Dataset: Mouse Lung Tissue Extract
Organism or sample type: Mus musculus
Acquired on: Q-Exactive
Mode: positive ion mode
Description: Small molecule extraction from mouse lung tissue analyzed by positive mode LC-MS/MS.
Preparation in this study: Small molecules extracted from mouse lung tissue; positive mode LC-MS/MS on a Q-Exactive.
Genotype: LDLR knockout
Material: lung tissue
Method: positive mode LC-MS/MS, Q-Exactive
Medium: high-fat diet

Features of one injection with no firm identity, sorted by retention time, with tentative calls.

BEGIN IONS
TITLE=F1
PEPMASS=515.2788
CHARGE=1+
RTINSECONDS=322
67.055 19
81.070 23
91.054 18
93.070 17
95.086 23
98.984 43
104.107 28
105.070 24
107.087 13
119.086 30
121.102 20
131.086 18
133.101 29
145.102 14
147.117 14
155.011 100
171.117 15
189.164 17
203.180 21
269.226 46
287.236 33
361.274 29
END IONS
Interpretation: Fragment formulas: 287.236 C20H31O+, 269.226 C20H29+, 155.011 C3H8O5P+, 98.984 H4O4P+. Best ion formula, uncertain: C26H44O8P+. Estimated probability 0.82.

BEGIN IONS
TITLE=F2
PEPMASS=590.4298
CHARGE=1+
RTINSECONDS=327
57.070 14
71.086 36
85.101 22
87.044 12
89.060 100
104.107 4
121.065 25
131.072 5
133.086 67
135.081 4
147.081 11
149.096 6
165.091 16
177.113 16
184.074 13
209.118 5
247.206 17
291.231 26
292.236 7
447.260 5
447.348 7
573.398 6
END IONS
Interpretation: Peaks explained: 291.231 C19H31O2+, 247.206 C17H27O+, 165.091 C10H13O2+, 121.065 C8H9O+, 85.101 C6H13+, 71.086 C5H11+. [M+NH4]+ of C31H56O9; a weak lead is CCCCCCCCCc1ccc(OCCOCCOCCOCCOCCOCCOCCOCCO)cc1 or something close to it. Estimated probability 0.53.
Ranked candidates for C31H56O9 [M+NH4]+: CCCCCCCCCc1ccc(OCCOCCOCCOCCOCCOCCOCCOCCO)cc1, p=0.42; CCCCCCC(C)(C)c1ccc(OCCOCCOCCOCCOCCOCCOCCOCCO)cc1, p=0.07; CCC(C)CCC(CC)c1ccc(OCCOCCOCCOCCOCCOCCOCCOCCO)cc1, p=0.03; something else, p=0.48

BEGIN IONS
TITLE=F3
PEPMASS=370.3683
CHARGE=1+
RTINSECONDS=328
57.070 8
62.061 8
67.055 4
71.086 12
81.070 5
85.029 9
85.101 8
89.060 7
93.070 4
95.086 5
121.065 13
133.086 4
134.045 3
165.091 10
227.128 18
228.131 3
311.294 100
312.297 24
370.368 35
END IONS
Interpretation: Best ion formula, uncertain: C23H48NO2+. The call may need more than this one scan. Estimated probability 0.51.

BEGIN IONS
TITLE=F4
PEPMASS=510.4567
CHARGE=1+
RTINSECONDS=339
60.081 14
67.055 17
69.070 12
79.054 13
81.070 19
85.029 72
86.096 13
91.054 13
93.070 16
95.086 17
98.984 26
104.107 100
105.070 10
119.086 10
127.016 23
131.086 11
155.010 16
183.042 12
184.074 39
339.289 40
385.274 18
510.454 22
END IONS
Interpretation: Fragments with one fitting formula: 104.107 C5H14NO+, 85.029 C4H5O2+, 81.070 C6H9+. Often a marker: 104.107 (choline), 85.029 (the acylcarnitine marker); isomers are possible.

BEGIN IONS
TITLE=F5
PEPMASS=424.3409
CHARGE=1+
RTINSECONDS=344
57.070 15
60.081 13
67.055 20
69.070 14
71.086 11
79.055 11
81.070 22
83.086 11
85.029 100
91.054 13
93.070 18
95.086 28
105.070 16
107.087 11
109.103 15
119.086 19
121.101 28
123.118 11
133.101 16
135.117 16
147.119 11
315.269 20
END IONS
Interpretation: Fragments: 121.101 C9H13+, 95.086 C7H11+, 85.029 C4H5O2+, 81.070 C6H9+. Best ion formula, uncertain: C25H46NO4+. Estimated probability 0.89.

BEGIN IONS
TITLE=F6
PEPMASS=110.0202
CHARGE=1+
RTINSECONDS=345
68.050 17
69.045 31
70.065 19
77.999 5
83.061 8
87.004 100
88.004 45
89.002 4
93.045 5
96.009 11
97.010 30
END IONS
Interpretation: Not annotated.

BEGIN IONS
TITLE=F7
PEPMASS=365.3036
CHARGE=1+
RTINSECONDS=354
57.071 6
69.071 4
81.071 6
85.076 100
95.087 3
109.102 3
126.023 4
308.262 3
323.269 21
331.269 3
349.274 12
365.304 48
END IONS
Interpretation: Fragments with one fitting formula: 85.076 C4H9N2+, 81.071 C6H9+, 57.071 C4H9+.

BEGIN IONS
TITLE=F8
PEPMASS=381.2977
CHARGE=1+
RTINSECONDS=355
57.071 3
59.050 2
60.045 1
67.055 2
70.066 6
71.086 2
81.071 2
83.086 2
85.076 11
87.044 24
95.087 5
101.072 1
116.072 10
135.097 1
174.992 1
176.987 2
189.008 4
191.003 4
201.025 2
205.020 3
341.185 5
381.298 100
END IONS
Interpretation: Fragments with one fitting formula: 87.044 C4H7O2+, 85.076 C4H9N2+, 70.066 C4H8N+. Often a marker: 70.066 (proline immonium); isomers are possible.

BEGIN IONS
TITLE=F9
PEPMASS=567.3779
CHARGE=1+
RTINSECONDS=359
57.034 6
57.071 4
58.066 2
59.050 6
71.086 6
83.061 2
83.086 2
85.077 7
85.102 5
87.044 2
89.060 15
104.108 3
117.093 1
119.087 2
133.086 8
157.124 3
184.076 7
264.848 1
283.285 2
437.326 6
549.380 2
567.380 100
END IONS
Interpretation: Fragments with one fitting formula: 89.060 C4H9O2+, 85.077 C4H9N2+, 57.034 C3H5O+. Often a marker: 89.060 (polyethylene glycol unit); isomers are possible.

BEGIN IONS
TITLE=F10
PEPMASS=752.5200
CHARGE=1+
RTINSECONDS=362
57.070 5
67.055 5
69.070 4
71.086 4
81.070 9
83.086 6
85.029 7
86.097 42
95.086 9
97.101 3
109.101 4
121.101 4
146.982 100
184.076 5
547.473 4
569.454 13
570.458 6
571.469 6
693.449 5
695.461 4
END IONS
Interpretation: Likely the lipid PC 32:2 (C40H76NO8P, [M+Na]+). Estimated probability 0.73.

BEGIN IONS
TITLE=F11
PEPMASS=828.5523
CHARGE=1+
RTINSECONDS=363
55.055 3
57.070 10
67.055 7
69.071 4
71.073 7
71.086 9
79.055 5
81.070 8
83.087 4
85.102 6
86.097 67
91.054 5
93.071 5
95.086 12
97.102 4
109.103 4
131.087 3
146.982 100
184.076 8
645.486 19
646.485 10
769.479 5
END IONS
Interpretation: Fragment formulas: 146.982 C2H5NaO4P+, 95.086 C7H11+, 86.097 C5H12N+. Ion C46H80NNaO8P+, likely [M+Na]+ of C46H80NO8P; structure open. Estimated probability 0.82.

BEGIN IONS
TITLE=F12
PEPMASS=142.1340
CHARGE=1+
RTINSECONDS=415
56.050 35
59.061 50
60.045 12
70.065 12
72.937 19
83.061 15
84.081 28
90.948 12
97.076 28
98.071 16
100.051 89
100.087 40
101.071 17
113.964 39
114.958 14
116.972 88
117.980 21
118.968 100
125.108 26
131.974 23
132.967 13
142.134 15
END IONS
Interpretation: Best ion formula, uncertain: C7H16N3+. The call may need more than this one scan. Much of the strong signal is not assigned to this ion.

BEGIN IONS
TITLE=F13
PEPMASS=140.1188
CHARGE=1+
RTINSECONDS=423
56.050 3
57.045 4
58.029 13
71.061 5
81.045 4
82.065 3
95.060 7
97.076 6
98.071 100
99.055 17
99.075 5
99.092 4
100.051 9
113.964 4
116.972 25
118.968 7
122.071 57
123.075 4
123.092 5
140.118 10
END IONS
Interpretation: Fragments: 123.092 C7H11N2+, 99.092 C5H11N2+, 98.071 C4H8N3+, 97.076 C5H9N2+, 95.060 C5H7N2+, 71.061 C3H7N2+. Ion C7H14N3+, likely [M+H]+ of C7H13N3; structure open.

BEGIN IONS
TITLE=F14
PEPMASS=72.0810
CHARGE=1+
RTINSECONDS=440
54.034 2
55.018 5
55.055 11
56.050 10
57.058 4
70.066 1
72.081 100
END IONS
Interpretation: Fragment formulas: 56.050 C3H6N+, 55.055 C4H7+. Ion C4H10N+, likely [M+H]+ of C4H9N; structure open. Estimated probability 0.91.
Ranked candidates for C4H9N [M+H]+: Pyrrolidine, C1CCNC1, p=0.43; 3-Buten-1-amine, C=CCCN, p=0.08; cyclopropyl(methanidyl)azanium, [CH2-][NH2+]C1CC1, p=0.03; something else, p=0.46

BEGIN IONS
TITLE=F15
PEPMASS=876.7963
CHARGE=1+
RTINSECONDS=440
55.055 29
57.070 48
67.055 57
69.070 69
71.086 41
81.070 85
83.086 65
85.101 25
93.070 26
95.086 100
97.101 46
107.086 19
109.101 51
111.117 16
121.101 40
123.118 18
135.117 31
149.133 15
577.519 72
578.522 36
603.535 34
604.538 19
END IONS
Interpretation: Ion C55H106NO6+, likely [M+NH4]+ of C55H102O6; structure open. This scan alone may not settle the call. Estimated probability 0.83.
